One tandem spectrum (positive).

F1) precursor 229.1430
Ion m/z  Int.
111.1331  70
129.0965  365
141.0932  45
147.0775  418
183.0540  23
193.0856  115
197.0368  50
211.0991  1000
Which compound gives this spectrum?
Best ion formula, uncertain: C12H21O4+. A better scan would help confirm this. Some main peaks are unassigned, so the spectrum may be mixed. It comes off at 1164 s.

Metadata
Instrument: LTQ Orbitrap Velos (Thermo Scientific)
Study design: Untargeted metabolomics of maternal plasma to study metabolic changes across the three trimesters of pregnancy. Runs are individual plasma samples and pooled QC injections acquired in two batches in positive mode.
Run details: run type: pooled QC
Data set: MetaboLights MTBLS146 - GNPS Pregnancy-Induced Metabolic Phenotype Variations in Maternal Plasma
Tags: Homo sapiens
